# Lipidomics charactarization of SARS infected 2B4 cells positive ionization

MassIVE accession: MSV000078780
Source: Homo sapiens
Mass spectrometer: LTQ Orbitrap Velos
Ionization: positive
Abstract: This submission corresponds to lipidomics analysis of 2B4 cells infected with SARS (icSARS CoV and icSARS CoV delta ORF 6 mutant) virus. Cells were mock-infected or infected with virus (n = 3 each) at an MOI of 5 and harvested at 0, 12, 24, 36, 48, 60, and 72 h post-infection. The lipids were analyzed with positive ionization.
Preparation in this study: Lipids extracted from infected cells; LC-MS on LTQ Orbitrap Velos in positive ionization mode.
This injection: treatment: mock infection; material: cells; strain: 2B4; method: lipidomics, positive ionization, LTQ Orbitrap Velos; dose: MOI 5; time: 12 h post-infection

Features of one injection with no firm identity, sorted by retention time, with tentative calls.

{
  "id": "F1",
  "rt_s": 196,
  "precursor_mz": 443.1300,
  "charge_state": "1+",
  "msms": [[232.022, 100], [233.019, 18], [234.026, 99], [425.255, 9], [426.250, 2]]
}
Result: Tentative formulas, best first: C18H23N2O11+ (score 0.09, explains 78%).

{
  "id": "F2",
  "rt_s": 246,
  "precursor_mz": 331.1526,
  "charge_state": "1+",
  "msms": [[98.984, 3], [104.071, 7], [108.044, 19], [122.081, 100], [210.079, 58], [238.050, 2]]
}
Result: Small ions: 122.081 C4H12NO3+, 108.044 C6H6NO+, 104.071 C4H10NO2+.

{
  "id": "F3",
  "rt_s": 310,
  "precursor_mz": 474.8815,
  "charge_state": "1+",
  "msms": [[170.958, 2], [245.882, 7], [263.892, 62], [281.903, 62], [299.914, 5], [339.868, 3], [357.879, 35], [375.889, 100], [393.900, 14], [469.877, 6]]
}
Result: Likely inorganic or metal-containing ion. Estimated probability 0.80.

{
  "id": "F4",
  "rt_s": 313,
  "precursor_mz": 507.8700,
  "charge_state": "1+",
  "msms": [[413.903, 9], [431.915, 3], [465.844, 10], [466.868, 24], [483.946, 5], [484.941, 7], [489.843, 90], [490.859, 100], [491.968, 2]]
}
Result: Likely inorganic or metal-containing ion. Estimated probability 0.65.

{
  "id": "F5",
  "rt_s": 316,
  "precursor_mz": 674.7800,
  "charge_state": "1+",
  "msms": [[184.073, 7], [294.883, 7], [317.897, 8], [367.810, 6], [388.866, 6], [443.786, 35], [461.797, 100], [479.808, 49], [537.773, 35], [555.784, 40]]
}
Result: Likely inorganic or metal-containing ion. Estimated probability 0.65.

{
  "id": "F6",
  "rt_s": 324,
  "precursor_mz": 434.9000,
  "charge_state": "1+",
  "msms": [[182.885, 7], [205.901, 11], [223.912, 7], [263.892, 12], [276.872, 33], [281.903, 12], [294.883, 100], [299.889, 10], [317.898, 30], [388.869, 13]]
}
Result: Likely inorganic or metal-containing ion. Estimated probability 0.65.

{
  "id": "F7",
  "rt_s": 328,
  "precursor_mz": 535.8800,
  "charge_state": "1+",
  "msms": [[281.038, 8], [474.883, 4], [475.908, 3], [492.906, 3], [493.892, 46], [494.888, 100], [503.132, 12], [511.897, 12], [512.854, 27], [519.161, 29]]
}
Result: Likely inorganic or metal-containing ion. Estimated probability 0.65.

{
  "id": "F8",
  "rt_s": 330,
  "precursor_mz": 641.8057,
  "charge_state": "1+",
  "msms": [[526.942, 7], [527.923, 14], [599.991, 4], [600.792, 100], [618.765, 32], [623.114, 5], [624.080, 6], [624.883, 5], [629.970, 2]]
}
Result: Likely inorganic or metal-containing ion. Estimated probability 0.65.

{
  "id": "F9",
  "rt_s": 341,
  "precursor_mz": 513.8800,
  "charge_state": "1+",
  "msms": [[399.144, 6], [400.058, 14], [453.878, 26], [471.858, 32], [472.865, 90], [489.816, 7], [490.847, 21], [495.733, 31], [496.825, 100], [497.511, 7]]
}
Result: Likely inorganic or metal-containing ion. Estimated probability 0.65.

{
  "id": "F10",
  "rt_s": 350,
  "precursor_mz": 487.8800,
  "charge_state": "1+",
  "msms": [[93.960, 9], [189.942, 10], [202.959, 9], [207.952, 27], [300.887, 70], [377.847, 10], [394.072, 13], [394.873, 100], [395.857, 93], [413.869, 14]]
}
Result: Likely inorganic or metal-containing ion. Estimated probability 0.65.

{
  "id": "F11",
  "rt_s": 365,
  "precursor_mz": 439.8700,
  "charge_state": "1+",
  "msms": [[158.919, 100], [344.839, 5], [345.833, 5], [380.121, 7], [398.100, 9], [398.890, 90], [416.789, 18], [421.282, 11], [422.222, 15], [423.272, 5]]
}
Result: Likely inorganic or metal-containing ion. This scan alone may not settle the call. Estimated probability 0.78.

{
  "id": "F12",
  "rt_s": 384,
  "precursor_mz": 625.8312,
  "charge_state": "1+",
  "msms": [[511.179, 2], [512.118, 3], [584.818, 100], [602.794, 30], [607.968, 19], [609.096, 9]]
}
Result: Likely inorganic or metal-containing ion. Estimated probability 0.65.

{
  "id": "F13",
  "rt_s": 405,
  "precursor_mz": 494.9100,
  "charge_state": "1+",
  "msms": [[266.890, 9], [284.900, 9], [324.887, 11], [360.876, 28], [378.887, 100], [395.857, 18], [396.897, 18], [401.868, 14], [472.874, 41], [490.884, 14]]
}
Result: Likely inorganic or metal-containing ion. Estimated probability 0.80.

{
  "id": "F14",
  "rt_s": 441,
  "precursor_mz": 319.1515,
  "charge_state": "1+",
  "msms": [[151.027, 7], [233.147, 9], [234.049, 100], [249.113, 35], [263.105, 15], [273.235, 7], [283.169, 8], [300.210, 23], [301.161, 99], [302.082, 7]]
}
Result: Ion formula probably C16H24NaO5+.

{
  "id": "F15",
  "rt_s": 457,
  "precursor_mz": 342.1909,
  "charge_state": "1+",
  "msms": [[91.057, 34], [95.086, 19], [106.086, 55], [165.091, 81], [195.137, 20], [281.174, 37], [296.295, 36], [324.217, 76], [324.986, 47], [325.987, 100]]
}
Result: Small ions: 106.086 C4H12NO2+, 95.086 C7H11+.

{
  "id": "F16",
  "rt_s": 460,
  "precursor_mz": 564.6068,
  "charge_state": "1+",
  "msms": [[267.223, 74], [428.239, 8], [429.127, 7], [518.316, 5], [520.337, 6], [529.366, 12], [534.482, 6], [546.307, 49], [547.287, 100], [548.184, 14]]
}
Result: Ion formula C38H78NO+; adduct and structure open. This scan alone may not settle the call.

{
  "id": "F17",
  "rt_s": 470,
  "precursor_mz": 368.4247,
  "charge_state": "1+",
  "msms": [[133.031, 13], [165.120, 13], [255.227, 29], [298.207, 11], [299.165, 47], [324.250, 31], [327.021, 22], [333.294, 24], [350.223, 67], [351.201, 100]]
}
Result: Ion formula probably C25H54N+. Some main peaks are unassigned, so the spectrum may be mixed.

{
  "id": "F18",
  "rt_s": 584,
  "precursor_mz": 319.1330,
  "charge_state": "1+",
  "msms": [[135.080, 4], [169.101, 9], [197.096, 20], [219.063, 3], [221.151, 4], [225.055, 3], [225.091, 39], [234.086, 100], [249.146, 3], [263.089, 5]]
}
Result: Likely formula C21H18O3 ([M+H]+, ion C21H19O3+).

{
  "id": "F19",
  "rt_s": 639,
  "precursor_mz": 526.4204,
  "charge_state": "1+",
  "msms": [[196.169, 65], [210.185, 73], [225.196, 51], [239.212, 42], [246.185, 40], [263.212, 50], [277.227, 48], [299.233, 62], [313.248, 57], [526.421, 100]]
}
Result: Ion formula probably C29H56N3O5+. Estimated probability 0.55.
Peak assignments: 196.169 = C12H22NO+; 210.185 = C13H24NO+; 225.196 = C13H25N2O+; 239.212 = C14H27N2O+; 246.185 = C16H24NO+; 263.212 = C16H27N2O+; 277.227 = C17H29N2O+; 299.233 = C16H31N2O3+; 313.248 = C17H33N2O3+; 526.421 = C29H56N3O5+ (precursor)

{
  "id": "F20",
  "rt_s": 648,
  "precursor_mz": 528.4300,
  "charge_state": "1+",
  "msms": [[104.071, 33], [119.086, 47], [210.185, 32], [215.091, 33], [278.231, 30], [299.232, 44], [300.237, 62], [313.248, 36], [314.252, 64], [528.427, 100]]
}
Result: Small ions: 119.086 C9H11+, 104.071 C4H10NO2+.

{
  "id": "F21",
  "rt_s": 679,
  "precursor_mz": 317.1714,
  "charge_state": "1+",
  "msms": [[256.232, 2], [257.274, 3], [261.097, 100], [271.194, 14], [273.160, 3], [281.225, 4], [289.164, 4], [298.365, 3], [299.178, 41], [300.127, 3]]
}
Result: Ion formula C17H26NaO4+; adduct and structure open. This ion alone may not settle the call. Some main peaks are unassigned, so the spectrum may be mixed.

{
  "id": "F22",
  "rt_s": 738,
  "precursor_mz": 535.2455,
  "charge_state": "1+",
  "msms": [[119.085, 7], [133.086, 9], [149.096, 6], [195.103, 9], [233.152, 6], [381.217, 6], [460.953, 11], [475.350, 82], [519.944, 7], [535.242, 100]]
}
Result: Small ions: 149.096 C10H13O+, 119.085 C9H11+.

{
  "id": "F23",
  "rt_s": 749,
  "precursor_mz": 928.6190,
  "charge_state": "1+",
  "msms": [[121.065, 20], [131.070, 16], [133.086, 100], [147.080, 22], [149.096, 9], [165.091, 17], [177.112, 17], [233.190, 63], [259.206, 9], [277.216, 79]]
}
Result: [M+NH4]+ of C46H86O17; a weak lead is CCCCCCCCc1ccc(OCCOCCOCCOCCOCCOCCOCCOCCOCCOCCOCCOCCOCCOCCOCCOCCO)cc1 or something close to it. Estimated probability 0.50.
Candidates for C46H86O17 [M+NH4]+, with the chance of each: CC(C)(C)CC(C)(C)c1ccc(OCCOCCOCCOCCOCCOCCOCCOCCOCCOCCOCCOCCOCCOCCOCCOCCO)cc1, p=0.27; CCCCCCCCc1ccc(OCCOCCOCCOCCOCCOCCOCCOCCOCCOCCOCCOCCOCCOCCOCCOCCO)cc1, p=0.13; something else, p=0.60
Peak assignments: 121.065 = C8H9O+; 131.070 = C6H11O3+; 133.086 = C6H13O3+; 147.080 = C10H11O+; 149.096 = C10H13O+; 165.091 = C10H13O2+; 177.112 = C8H17O4+; 233.190 = C16H25O+; 259.206 = C18H27O+; 277.216 = C18H29O2+

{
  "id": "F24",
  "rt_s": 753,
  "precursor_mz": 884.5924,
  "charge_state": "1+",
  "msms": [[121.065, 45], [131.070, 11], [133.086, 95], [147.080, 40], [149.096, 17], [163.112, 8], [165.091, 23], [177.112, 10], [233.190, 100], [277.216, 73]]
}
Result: Likely formula C44H82O16 ([M+NH4]+, ion C44H86NO16+). Estimated probability 0.71.
Candidates for C44H82O16 [M+NH4]+, with the chance of each: CC(C)(C)CC(C)(C)c1ccc(OCCOCCOCCOCCOCCOCCOCCOCCOCCOCCOCCOCCOCCOCCOCCO)cc1, p=0.42; CCCCCCCCc1ccc(OCCOCCOCCOCCOCCOCCOCCOCCOCCOCCOCCOCCOCCOCCOCCO)cc1, p=0.12; something else, p=0.46
Peak assignments: 121.065 = C8H9O+; 131.070 = C6H11O3+; 133.086 = C6H13O3+; 147.080 = C10H11O+; 149.096 = C10H13O+; 163.112 = C11H15O+; 165.091 = C10H13O2+; 177.112 = C8H17O4+; 233.190 = C16H25O+; 277.216 = C18H29O2+

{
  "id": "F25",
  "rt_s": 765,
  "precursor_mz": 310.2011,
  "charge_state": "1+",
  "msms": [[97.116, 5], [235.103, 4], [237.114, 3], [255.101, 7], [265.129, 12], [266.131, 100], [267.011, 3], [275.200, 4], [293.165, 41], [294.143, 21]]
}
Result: Ion formula probably C17H28NO4+. Some main peaks are unassigned, so the spectrum may be mixed.

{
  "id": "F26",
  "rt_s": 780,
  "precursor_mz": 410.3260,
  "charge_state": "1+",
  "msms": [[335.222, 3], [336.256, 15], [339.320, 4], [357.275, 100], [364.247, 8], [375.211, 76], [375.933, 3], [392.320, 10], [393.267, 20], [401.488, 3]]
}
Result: Ion formula probably C24H44NO4+. Some main peaks are unassigned, so the spectrum may be mixed.

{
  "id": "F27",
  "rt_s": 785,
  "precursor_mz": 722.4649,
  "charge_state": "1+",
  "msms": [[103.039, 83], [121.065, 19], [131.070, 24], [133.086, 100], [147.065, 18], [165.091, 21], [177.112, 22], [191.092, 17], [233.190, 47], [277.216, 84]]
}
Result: Likely formula C36H64O13 ([M+NH4]+, ion C36H68NO13+). Estimated probability 0.89.
Candidates for C36H64O13 [M+NH4]+, with the chance of each: CC(C)(C)CC(C)(C)c1ccc(OCCOCCOCCOCCOCCOCCOCCOCCOCCOCCOCC(=O)O)cc1, p=0.53; CCCCCCCCc1ccc(OCCOCCOCCOCCOCCOCCOCCOCCOCCOCCOCC(=O)O)cc1, p=0.14; something else, p=0.33
Peak assignments: 103.039 = C4H7O3+; 121.065 = C8H9O+; 131.070 = C6H11O3+; 133.086 = C6H13O3+; 147.065 = C6H11O4+; 165.091 = C10H13O2+; 177.112 = C8H17O4+; 191.092 = C8H15O5+; 233.190 = C16H25O+; 277.216 = C18H29O2+

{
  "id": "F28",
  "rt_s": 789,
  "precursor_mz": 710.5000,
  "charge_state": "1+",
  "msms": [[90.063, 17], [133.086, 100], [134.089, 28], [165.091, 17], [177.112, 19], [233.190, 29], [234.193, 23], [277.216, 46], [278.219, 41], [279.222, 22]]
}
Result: Small ions: 133.086 C6H13O3+. Commonly read as 133.086 (polyethylene glycol unit), though other structures fit.

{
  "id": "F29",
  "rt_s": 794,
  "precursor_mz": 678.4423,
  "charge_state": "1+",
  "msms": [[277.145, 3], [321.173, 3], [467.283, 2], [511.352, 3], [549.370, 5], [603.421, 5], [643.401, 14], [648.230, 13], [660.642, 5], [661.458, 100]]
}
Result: Ion formula C34H64NO12+; adduct and structure open. This scan alone may not settle the call. Some main peaks are unassigned, so the spectrum may be mixed.

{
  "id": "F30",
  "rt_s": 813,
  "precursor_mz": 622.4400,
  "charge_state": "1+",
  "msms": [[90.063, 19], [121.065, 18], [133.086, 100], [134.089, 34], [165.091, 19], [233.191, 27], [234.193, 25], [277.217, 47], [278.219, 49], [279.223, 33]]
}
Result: Small ions: 165.091 C10H13O2+, 133.086 C6H13O3+, 121.065 C8H9O+. Commonly read as 133.086 (polyethylene glycol unit), though other structures fit.

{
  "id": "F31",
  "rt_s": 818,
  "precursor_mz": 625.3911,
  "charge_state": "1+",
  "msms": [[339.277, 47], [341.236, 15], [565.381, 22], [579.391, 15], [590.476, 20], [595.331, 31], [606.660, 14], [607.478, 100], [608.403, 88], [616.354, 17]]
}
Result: Ion formula probably C32H58NaO10+. This ion alone may not settle the call.

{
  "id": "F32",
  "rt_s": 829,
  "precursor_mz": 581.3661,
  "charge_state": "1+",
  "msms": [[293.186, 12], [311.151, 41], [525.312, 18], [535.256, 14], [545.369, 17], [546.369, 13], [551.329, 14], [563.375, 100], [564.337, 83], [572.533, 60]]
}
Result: Ion formula probably C30H54NaO9+. This ion alone may not settle the call.

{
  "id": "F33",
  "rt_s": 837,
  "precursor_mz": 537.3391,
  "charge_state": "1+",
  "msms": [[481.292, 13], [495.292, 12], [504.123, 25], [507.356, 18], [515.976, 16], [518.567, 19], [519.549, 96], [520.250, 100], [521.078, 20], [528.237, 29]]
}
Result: Ion formula C28H50NaO8+; adduct and structure open. This ion alone may not settle the call. Some main peaks are unassigned, so the spectrum may be mixed.

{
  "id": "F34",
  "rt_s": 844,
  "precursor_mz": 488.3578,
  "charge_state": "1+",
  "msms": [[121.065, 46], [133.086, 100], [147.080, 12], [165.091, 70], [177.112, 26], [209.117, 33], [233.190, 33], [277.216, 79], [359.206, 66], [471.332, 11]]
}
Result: [M+NH4]+ of C26H46O7; a weak lead is CC(C)(C)CC(C)(C)c1ccc(OCCOCCOCCOCCOCCOCCO)cc1 or something close to it. Estimated probability 0.53.
Candidates for C26H46O7 [M+NH4]+, with the chance of each: CC(C)(C)CC(C)(C)c1ccc(OCCOCCOCCOCCOCCOCCO)cc1, p=0.42; something else, p=0.58
Peak assignments: 121.065 = C8H9O+; 147.080 = C10H11O+; 165.091 = C10H13O2+; 209.117 = C12H17O3+; 233.190 = C16H25O+; 359.206 = C18H31O7+; 471.332 = C26H47O7+
